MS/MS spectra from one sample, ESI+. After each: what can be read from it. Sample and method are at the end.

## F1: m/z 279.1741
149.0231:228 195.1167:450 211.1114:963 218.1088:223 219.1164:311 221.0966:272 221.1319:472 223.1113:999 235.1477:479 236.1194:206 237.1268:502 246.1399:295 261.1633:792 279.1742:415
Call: No annotation. Eluted at 4.2 min.

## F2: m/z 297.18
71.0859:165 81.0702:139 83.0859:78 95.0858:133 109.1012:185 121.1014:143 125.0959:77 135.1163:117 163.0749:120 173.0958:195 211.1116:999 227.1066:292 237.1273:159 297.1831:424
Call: Low-mass fragments fit 135.1163 C10H15+, 109.1012 C8H13+, 95.0858 C7H11+, 83.0859 C6H11+, 81.0702 C6H9+, 71.0859 C5H11+. Eluted at 4.2 min.

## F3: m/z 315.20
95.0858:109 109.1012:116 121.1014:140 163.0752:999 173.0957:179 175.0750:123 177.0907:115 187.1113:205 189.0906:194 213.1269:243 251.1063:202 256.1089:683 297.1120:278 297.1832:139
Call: Low-mass fragments fit 109.1012 C8H13+, 95.0858 C7H11+. Eluted at 4.2 min.

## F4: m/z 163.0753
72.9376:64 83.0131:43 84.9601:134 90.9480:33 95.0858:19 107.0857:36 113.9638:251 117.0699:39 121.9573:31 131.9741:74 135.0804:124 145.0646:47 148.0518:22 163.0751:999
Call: Low-mass fragments fit 117.0699 C9H9+, 107.0857 C8H11+, 83.0131 C4H3O2+. Eluted at 4.2 min.

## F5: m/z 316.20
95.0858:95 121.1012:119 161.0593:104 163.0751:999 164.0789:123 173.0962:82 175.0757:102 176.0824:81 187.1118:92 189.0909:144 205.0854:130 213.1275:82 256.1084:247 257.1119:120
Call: Low-mass fragments fit 95.0858 C7H11+. Eluted at 4.2 min.

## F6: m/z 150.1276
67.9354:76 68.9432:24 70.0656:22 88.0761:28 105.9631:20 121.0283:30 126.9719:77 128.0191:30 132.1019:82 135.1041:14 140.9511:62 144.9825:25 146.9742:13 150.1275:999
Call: Low-mass fragments fit 70.0656 C4H8N+. Eluted at 4.2 min.

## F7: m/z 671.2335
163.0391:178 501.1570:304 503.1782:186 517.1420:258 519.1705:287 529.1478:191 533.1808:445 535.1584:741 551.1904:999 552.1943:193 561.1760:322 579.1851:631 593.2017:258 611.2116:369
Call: No annotation. Eluted at 4.2 min.

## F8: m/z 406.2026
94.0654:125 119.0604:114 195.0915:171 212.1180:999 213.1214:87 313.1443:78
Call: Low-mass fragments fit 119.0604 C7H7N2+, 94.0654 C6H8N+. Eluted at 4.2 min.

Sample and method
Species: Euphorbiaceae
MS platform: Q-Exactive Plus
Preparation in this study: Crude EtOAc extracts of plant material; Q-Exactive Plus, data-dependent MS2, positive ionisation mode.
Sample metadata: extract: ethyl acetate; method: Q-Exactive Plus, ddMS2, positive mode; material: plant crude extract; setting: New Caledonia
Dataset: New Caledonian Euphorbiaceae part1
Tags: euphorbiaceae, new-caledonia
MassIVE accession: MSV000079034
